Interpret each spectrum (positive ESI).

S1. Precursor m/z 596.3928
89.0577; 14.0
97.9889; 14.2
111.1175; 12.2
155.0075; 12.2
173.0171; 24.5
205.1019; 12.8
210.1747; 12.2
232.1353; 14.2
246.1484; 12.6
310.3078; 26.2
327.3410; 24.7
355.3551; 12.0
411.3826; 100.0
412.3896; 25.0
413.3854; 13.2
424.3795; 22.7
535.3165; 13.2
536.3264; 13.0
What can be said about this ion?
Ion formula probably C29H59NO9P+. Likely class: Glycerophospholipids. (p = 0.59). RT = 9.3 min.
Annotated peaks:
111.1175 C8H15+
205.1019 C16H13+
246.1484 C15H20NO2+
310.3078 C20H40NO+
355.3551 C23H47O2+
411.3826 C26H51O3+
424.3795 C26H50NO3+

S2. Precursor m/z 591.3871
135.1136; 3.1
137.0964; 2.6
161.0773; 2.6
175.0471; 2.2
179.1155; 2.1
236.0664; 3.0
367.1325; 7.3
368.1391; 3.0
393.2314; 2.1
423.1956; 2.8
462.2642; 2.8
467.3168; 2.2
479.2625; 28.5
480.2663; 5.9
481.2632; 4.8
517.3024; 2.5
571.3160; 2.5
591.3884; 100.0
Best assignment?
Ion formula probably C34H55O8+. A better scan would help confirm this. (p = 0.83). RT = 9.6 min.
Annotated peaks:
137.0964 C9H13O+
479.2625 C26H39O8+
591.3884 C34H55O8+ (precursor)

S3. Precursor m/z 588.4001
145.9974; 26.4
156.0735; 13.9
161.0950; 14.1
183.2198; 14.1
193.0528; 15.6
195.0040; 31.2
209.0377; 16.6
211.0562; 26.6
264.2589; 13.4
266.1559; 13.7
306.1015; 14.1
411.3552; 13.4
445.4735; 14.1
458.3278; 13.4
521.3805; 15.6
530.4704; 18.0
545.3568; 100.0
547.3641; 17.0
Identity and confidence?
Ion formula probably C29H60NNaO7P+. This ion alone may not settle the call. RT = 10.0 min

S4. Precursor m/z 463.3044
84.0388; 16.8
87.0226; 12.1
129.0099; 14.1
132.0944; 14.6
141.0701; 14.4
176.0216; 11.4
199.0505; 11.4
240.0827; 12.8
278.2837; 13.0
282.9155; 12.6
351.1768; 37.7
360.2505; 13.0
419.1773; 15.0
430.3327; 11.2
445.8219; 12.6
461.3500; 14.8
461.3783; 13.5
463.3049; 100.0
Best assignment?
Ion formula probably C26H40N4NaO2+. This ion alone may not settle the call. RT = 8.9 min

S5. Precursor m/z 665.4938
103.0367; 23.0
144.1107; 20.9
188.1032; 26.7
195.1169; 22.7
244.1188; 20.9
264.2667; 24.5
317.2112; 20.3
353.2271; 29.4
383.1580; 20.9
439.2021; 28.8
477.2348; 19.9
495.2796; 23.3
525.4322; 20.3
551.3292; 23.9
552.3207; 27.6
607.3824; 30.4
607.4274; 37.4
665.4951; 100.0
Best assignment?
Ion formula probably C35H71NO8P+. What was isolated is the M+1 isotope of that ion. RT = 9.5 min

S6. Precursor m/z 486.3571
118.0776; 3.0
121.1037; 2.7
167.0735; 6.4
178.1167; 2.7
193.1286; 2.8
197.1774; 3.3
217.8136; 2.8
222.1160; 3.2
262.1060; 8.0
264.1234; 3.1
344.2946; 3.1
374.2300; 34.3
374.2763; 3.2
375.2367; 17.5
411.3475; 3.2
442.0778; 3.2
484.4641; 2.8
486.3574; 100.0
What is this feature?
Ion formula probably C28H49NNaO4+. This ion alone may not settle the call. (p = 0.70). RT = 9.9 min.
Annotated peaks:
344.2946 C23H38NO+
374.2300 C20H33NNaO4+
411.3475 C25H47O4+
486.3574 C28H49NNaO4+ (precursor)

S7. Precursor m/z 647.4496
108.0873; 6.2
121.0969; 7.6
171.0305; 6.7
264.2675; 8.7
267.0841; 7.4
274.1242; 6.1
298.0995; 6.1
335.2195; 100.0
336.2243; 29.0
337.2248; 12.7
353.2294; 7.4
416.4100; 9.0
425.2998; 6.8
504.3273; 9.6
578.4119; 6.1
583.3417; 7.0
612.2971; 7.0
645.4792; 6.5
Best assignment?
Ion formula probably C36H64NaO8+. A better scan would help confirm this. (p = 0.78). RT = 8.7 min.
Annotated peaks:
425.2998 C26H42NaO3+

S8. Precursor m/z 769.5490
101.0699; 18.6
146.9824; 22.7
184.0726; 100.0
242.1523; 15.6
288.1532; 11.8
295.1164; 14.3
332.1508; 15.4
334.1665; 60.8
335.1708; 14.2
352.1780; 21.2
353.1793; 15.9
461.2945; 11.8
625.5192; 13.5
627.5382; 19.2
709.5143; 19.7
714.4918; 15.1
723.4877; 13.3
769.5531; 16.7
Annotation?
Ion formula probably C42H78N2O8P+. (p = 0.65). RT = 10.2 min.
Annotated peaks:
101.0699 C4H9N2O+
146.9824 C4H4O4P+
461.2945 C19H46N2O8P+
709.5143 C41H74O7P+
723.4877 C41H72O8P+
769.5531 C42H78N2O8P+ (precursor)

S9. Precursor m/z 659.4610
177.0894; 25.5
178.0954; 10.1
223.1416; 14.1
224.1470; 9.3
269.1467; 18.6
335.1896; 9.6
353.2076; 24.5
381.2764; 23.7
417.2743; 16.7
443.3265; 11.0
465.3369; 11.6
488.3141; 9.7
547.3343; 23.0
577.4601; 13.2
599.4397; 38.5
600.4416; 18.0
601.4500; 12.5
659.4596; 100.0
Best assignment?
Ion C36H64N2NaO7+, likely [M+Na]+ of C36H64N2O7; structure open. A better scan would help confirm this. (p = 0.81). RT = 9.7 min.
Annotated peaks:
224.1470 C9H22NO5+
547.3343 C28H48N2NaO7+
577.4601 C34H61N2O5+
601.4500 C34H62N2NaO5+
659.4596 C36H64N2NaO7+ (precursor)

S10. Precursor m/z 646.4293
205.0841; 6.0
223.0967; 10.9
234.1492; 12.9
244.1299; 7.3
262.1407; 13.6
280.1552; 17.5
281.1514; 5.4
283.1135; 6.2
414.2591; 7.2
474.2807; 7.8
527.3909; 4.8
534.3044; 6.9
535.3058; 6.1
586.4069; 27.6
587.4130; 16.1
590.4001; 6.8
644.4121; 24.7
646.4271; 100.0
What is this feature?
Neutral losses: C2H4O2 to 586.4069. Tentative formulas, best first: C37H60NO8+ (score 0.23, explains 92%); C35H61NNaO8+ (score 0.12, explains 100%). RT = 9.7 min

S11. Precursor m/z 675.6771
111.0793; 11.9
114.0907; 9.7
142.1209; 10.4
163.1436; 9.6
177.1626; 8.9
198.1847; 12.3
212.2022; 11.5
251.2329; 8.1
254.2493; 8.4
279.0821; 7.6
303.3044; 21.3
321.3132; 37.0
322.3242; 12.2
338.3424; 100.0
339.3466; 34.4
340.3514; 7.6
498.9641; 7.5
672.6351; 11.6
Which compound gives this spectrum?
Ion formula probably C44H87N2O2+. A better scan would help confirm this. (p = 0.87). RT = 9.9 min.
Annotated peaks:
111.0793 C7H11O+
114.0907 C6H12NO+
142.1209 C8H16NO+
163.1436 C7H19N2O2+
177.1626 C13H21+
198.1847 C12H24NO+
303.3044 C22H39+
321.3132 C22H41O+
338.3424 C22H44NO+

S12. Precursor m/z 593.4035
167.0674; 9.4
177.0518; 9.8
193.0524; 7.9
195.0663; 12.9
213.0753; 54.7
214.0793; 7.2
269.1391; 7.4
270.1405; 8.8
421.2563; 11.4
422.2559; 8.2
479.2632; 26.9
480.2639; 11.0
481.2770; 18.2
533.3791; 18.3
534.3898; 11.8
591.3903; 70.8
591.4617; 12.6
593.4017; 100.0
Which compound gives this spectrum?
Ion formula C32H58NaO8+; adduct and structure open. (p = 0.93). RT = 10.1 min.
Annotated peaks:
167.0674 C7H12NaO3+
177.0518 C8H10NaO3+
213.0753 C10H13O5+
269.1391 C14H21O5+
421.2563 C22H38NaO6+
479.2632 C24H40NaO8+
481.2770 C24H42NaO8+
533.3791 C30H54NaO6+
593.4017 C32H58NaO8+ (precursor)

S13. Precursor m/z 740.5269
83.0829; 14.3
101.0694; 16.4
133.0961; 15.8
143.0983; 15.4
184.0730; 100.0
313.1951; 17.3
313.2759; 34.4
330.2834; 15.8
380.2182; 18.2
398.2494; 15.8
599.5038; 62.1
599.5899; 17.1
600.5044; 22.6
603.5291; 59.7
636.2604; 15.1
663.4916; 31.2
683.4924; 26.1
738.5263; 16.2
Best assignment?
Ion formula probably C41H75NO8P+. Likely class: Glycerophospholipids. (p = 0.58). RT = 10.0 min.
Annotated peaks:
313.1951 C24H25+
599.5038 C39H67O4+
663.4916 C36H72O8P+

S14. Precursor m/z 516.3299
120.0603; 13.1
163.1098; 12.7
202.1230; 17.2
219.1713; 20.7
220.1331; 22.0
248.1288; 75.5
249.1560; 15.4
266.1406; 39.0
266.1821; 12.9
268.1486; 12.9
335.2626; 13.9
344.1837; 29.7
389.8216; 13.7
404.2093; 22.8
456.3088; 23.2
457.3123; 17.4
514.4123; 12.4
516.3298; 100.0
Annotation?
Ion C28H47NNaO6+, likely [M+Na]+ of C28H47NO6; structure open. A better scan would help confirm this. (p = 0.85). RT = 8.9 min.
Annotated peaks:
202.1230 C13H16NO+
219.1713 C13H24NaO+
220.1331 C13H18NO2+
248.1288 C14H18NO3+
344.1837 C18H27NNaO4+
516.3298 C28H47NNaO6+ (precursor)

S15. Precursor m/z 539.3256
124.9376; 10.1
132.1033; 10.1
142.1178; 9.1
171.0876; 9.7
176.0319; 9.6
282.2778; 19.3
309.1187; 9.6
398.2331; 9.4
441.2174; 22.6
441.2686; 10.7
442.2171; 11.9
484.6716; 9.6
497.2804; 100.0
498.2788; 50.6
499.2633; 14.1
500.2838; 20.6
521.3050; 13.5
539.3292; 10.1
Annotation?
Ion formula probably C31H49NaO4P+. This ion alone may not settle the call. RT = 10.4 min

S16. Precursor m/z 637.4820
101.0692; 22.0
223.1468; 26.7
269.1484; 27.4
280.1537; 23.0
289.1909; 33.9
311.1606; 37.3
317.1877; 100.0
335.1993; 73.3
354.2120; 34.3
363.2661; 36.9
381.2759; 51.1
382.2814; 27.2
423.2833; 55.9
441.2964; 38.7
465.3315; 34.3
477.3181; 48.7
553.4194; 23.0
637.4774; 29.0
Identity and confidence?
Ion formula probably C36H65N2O7+. This ion alone may not settle the call. (p = 0.56). RT = 9.7 min.
Annotated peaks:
101.0692 C4H9N2O+
223.1468 C17H19+
269.1484 C13H21N2O4+
280.1537 C15H22NO4+
289.1909 C17H25N2O2+
317.1877 C23H25O+
335.1993 C23H27O2+
363.2661 C21H35N2O3+
381.2759 C21H37N2O4+
423.2833 C23H39N2O5+
441.2964 C23H41N2O6+
465.3315 C26H45N2O5+
477.3181 C28H45O6+
637.4774 C36H65N2O7+ (precursor)

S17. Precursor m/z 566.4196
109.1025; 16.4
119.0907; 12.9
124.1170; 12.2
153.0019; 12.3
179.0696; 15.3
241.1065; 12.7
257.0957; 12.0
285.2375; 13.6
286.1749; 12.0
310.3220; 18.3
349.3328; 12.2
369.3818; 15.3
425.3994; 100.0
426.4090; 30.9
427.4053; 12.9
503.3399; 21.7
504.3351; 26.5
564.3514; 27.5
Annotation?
Ion formula probably C29H61NO7P+. RT = 9.7 min

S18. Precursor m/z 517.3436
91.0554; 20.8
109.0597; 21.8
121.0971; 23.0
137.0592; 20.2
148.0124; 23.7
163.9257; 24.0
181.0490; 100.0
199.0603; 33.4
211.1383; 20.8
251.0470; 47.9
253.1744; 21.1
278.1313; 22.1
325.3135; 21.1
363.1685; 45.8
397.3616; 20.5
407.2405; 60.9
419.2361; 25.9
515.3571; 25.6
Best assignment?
Ion formula C31H50O4P+; adduct and structure open. A better scan would help confirm this. Some main peaks are unassigned, so the spectrum may be mixed. RT = 10.4 min

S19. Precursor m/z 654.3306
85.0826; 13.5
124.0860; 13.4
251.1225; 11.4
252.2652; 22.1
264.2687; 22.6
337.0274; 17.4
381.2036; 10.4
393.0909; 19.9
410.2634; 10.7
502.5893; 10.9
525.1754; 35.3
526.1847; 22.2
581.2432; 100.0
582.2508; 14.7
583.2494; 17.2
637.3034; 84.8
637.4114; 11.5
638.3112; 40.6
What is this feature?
Ion formula probably C33H54NO8P2+. This spectrum alone may not be enough to confirm it. (p = 0.68). RT = 8.7 min.
Annotated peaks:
264.2687 C18H34N+
525.1754 C25H35O8P2+
581.2432 C29H43O8P2+
637.3034 C33H51O8P2+

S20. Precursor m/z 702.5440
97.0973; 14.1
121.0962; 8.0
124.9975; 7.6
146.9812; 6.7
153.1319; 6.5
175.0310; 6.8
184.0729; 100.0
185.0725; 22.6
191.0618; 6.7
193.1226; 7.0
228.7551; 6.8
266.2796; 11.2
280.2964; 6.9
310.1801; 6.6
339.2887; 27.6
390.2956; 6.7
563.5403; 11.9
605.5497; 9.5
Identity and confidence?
Ion formula probably C39H77NO7P+. Likely class: Glycerophospholipids. (p = 0.75). RT = 8.8 min.
Annotated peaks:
193.1226 C12H17O2+
280.2964 C19H38N+
310.1801 C20H24NO2+
339.2887 C21H39O3+
563.5403 C37H71O3+
605.5497 C39H73O4+

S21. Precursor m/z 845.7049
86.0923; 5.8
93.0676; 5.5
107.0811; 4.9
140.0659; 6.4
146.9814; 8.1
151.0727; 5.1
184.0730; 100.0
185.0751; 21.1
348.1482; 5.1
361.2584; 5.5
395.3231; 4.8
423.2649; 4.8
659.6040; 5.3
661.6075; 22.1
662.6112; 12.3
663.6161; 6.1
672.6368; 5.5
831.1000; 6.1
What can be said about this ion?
A weak lead: PC O-40:2, C48H94NO7P, [M+NH4]+. (p = 0.56). RT = 8.8 min.
Annotated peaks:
107.0811 C3H11N2O2+
395.3231 C23H43N2O3+
672.6368 C41H87NO3P+

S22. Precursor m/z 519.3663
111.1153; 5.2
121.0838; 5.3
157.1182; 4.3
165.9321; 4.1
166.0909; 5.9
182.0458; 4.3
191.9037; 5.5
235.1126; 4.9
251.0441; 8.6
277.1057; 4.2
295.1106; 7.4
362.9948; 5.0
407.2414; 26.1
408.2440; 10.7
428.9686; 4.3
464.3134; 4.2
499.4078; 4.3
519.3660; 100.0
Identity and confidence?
Ion formula probably C29H52NaO6+. A better scan would help confirm this. RT = 10.4 min

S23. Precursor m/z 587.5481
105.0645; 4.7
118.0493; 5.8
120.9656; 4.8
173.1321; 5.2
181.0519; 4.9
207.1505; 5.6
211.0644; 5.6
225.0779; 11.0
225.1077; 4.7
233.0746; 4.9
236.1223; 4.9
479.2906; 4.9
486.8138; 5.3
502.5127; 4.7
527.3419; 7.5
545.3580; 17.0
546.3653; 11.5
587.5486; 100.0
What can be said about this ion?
Ion formula C36H72N2NaO2+; adduct and structure open. This ion alone may not settle the call. RT = 10.3 min

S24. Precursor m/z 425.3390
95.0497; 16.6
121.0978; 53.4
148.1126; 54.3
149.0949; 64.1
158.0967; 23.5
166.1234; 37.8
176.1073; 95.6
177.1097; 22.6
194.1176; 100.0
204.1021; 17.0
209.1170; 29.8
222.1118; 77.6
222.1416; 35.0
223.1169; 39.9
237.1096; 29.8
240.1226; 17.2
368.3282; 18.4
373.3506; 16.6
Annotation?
Ion formula probably C29H45O2+. This spectrum alone may not be enough to confirm it. Some main peaks are unassigned, so the spectrum may be mixed. RT = 8.9 min

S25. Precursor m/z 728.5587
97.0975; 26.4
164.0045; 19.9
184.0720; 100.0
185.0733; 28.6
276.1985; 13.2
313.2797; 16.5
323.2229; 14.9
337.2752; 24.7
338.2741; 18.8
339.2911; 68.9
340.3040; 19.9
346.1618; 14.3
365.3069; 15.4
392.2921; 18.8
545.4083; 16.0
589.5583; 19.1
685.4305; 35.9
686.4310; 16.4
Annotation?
Ion formula probably C41H79NO7P+. Likely class: Glycerophospholipids. (p = 0.75). RT = 9.1 min.
Annotated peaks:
589.5583 C39H73O3+

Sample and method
Source given for the study: Homo sapiens
Mass spectrometer: maXis
Preparation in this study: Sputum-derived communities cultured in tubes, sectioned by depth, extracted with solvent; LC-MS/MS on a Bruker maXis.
Treatment: tobramycin
Material: sputum culture section
Data set: 3D WinCF Tubes
